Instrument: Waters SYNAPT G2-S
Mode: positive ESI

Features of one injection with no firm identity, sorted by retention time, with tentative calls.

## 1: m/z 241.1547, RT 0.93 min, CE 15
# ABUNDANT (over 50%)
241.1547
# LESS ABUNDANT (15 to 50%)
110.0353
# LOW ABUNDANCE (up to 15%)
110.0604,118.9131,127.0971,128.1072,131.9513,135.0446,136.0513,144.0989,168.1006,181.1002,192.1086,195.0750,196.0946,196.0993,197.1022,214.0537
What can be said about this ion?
Best ion formula, uncertain: C12H21N2O3+. This scan alone may not settle the call.

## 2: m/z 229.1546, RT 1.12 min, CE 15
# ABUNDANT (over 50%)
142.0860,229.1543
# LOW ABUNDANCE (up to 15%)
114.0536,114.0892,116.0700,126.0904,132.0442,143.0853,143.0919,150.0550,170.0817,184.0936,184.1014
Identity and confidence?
[M+H]+ of C11H20N2O3; best candidate, uncertain: Tmap, CC(C(=O)N1CCCC1C(=O)[O-])[N+](C)(C)C.
Ranked candidates for C11H20N2O3 [M+H]+: Tmap, CC(C(=O)N1CCCC1C(=O)[O-])[N+](C)(C)C, p=70% | not listed, p=30%
Fragment ions: 114.0536 C5H8NO2+ | 142.0860 C7H12NO2+ (loss of C4H9NO) | 229.1543 C11H21N2O3+ precursor

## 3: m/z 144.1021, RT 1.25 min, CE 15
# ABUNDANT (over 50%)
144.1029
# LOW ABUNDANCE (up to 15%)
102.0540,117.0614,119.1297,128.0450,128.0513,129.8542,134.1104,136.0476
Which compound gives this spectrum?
Best ion formula, uncertain: C7H14NO2+.

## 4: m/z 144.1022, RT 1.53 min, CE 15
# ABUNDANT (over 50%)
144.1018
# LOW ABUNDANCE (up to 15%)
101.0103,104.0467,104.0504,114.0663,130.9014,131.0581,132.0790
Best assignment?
Best ion formula, uncertain: C7H14NO2+.

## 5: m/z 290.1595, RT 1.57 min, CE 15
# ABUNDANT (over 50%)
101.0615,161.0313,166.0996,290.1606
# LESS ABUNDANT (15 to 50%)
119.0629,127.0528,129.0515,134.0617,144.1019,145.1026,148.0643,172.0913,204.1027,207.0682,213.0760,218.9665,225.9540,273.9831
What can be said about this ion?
Best ion formula, uncertain: C13H24NO6+. This scan alone may not settle the call. Much of the strong signal is not assigned to this ion.

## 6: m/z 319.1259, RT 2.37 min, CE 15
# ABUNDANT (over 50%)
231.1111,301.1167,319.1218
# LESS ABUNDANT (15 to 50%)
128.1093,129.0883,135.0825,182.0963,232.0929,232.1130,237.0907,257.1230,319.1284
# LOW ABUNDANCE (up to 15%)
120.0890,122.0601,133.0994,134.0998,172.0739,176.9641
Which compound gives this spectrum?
Likely formula C14H20N2O5 ([M+Na]+, ion C14H20N2NaO5+). This scan alone may not settle the call.
Ranked candidates for C14H20N2O5 [M+Na]+: CC(=O)NC(CCCCn1c(C=O)ccc1CO)C(=O)O (in silico), p=18% | CC=CC1CC(C(=O)O)N2C(=O)CC(O)C(NC(C)=O)C12, p=6% | not listed, p=76%
Fragment ions: 122.0601 C7H8NO+ | 172.0739 C9H11NNaO+ | 182.0963 C13H12N+ | 232.0929 C11H15NNaO3+ (loss of C3H5NO2) | 301.1167 C14H18N2NaO4+ (loss of H2O) | 319.1284 C14H20N2NaO5+ precursor

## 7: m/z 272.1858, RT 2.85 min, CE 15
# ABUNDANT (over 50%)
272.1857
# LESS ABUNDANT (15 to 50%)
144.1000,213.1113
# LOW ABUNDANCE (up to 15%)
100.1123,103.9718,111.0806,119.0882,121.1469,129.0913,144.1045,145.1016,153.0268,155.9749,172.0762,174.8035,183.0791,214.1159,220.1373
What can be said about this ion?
A weak lead: CAR 7:1, C14H25NO4, [M+H]+.
Fragment ions: 100.1123 C6H14N+ | 111.0806 C7H11O+ | 129.0913 C7H13O2+ | 213.1113 C11H17O4+ (loss of C3H9N) | 272.1857 C14H26NO4+ precursor

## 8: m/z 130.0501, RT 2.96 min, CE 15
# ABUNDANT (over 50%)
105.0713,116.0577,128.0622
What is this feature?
Best ion formula, uncertain: C5H8NO3+. Possibly formed in the source. Much of the strong signal is not assigned to this ion.

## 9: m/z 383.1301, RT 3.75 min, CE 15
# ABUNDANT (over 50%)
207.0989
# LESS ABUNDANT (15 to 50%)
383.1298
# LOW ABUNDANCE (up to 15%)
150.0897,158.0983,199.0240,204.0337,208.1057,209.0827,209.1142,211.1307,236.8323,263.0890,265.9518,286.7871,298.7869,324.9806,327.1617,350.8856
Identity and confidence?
Best ion formula, uncertain: C16H24NaO9+. This scan alone may not settle the call.
Fragment ions: 199.0240 C8H7O6+ | 207.0989 C10H16NaO3+ | 209.0827 C11H13O4+ | 209.1142 C10H18NaO3+ | 211.1307 C10H20NaO3+ | 263.0890 C12H16NaO5+ | 383.1298 C16H24NaO9+ precursor

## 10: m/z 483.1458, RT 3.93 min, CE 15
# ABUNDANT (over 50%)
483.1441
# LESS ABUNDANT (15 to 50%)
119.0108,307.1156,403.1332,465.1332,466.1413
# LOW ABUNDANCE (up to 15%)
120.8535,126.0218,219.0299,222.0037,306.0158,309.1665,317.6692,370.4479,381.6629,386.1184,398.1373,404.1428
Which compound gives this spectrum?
Best ion formula, uncertain: C20H28NaO12+. This scan alone may not settle the call.
Fragment ions: 119.0108 C5H4NaO2+ | 219.0299 C11H7O5+ | 307.1156 C14H20NaO6+ | 403.1332 C19H24NaO8+ (loss of CH4O4) | 465.1332 C20H26NaO11+ (loss of H2O) | 483.1441 C20H28NaO12+ precursor

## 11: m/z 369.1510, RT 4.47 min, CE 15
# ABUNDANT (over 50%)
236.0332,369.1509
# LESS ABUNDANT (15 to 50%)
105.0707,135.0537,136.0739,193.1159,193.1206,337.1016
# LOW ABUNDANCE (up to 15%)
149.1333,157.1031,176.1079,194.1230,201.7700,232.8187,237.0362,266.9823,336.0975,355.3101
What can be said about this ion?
Best ion formula, uncertain: C16H26NaO8+. This scan alone may not settle the call. Much of the strong signal is not assigned to this ion.

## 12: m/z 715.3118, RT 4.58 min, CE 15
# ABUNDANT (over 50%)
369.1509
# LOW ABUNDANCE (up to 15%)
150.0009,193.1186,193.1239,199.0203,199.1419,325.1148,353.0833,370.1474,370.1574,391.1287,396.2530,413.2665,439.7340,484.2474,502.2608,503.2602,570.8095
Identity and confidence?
Best ion formula, uncertain: C32H53NNaO13S+. What was isolated is the M+1 isotope of that ion.

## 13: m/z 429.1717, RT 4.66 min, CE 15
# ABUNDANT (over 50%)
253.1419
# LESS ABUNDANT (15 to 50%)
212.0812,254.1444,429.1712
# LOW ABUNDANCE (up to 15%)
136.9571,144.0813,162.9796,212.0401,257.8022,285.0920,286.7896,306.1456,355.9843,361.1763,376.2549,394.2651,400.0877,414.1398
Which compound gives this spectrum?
Ion formula C18H30NaO10+; adduct and structure open. This scan alone may not settle the call.
Fragment ions: 253.1419 C12H22NaO4+ | 429.1712 C18H30NaO10+ precursor

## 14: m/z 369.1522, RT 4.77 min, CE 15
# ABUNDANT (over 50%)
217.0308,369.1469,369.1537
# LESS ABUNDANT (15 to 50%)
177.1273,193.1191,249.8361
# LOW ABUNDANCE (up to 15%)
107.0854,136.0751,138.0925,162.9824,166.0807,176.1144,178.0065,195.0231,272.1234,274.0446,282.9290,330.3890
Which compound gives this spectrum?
Best ion formula, uncertain: C16H26NaO8+. This scan alone may not settle the call.

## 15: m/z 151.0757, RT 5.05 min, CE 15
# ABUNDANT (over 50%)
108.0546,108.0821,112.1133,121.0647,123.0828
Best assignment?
Likely formula C9H10O2 ([M+H]+, ion C9H11O2+).

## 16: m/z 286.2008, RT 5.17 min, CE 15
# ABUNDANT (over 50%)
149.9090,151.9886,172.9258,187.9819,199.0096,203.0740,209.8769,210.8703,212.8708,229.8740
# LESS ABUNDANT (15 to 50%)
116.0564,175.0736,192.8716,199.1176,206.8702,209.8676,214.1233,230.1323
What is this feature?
Ion formula C15H28NO4+; adduct and structure open. This scan alone may not settle the call. Much of the strong signal is not assigned to this ion.

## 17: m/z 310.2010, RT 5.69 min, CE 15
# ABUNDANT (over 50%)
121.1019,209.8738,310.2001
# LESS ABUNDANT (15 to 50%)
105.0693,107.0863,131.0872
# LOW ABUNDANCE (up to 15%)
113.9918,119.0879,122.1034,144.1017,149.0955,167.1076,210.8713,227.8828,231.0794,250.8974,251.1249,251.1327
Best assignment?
A weak lead: CAR 10:3, C17H27NO4, [M+H]+. This scan alone may not settle the call.
Fragment ions: 105.0693 C8H9+ | 107.0863 C8H11+ | 121.1019 C9H13+ | 144.1017 C7H14NO2+ | 149.0955 C10H13O+ | 167.1076 C10H15O2+ | 310.2001 C17H28NO4+ precursor

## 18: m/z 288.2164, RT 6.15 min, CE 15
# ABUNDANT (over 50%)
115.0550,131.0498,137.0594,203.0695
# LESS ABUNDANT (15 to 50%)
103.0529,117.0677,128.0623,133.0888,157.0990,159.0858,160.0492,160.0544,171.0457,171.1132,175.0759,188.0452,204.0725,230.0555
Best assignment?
Best ion formula, uncertain: C15H30NO4+. This scan alone may not settle the call. Much of the strong signal is not assigned to this ion.

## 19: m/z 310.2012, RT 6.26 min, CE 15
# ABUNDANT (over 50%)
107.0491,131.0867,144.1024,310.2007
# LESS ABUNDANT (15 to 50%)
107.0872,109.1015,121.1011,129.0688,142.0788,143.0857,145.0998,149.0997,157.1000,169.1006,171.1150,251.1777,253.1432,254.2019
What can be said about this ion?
Best ion formula, uncertain: C17H28NO4+.
Fragment ions: 107.0491 C7H7O+ | 109.1015 C8H13+ | 121.1011 C9H13+ | 129.0688 C10H9+ | 131.0867 C10H11+ | 143.0857 C11H11+ | 144.1024 C7H14NO2+ | 157.1000 C12H13+ | 169.1006 C13H13+ | 253.1432 C14H21O4+ (loss of C3H7N) | 310.2007 C17H28NO4+ precursor

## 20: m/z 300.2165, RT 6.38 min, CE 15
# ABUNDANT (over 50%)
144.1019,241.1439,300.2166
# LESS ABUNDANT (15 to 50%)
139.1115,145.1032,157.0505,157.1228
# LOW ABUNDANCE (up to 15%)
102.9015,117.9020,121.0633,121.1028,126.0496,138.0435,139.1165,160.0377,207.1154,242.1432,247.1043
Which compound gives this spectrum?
A weak lead: CAR 9:1, C16H29NO4, [M+H]+.
Fragment ions: 139.1115 C9H15O+ | 144.1019 C7H14NO2+ | 157.0505 C7H9O4+ | 157.1228 C9H17O2+ | 241.1439 C13H21O4+ (loss of C3H9N) | 300.2166 C16H30NO4+ precursor

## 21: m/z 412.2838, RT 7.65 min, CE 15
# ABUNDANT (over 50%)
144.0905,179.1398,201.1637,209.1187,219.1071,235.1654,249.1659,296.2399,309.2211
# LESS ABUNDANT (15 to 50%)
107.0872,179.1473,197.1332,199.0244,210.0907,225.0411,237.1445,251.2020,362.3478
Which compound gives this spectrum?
Best ion formula, uncertain: C26H38NO3+. Another ion of the same compound would help confirm this. Much of the strong signal is not assigned to this ion.

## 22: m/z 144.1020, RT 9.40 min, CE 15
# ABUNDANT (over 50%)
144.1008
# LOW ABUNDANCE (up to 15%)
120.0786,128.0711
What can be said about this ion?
Best ion formula, uncertain: C7H14NO2+. This scan alone may not settle the call.

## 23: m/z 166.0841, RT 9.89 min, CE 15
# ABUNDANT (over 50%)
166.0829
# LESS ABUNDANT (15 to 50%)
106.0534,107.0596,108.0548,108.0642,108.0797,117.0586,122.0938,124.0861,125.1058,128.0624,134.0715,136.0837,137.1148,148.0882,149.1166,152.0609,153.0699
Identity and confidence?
Best ion formula, uncertain: C7H13NNaO2+. Another ion of the same compound would help confirm this. Much of the strong signal is not assigned to this ion. The spectrum may be mixed.

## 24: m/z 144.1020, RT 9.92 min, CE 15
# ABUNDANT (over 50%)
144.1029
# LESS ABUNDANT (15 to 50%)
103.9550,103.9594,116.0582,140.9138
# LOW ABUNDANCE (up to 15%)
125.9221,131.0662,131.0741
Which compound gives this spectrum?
Best ion formula, uncertain: C7H14NO2+.

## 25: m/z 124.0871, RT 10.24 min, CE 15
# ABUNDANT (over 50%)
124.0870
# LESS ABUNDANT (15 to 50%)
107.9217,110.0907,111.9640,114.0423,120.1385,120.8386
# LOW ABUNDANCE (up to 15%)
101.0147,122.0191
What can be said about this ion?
Ion formula C6H10N3+; adduct and structure open. This scan alone may not settle the call. Much of the strong signal is not assigned to this ion.
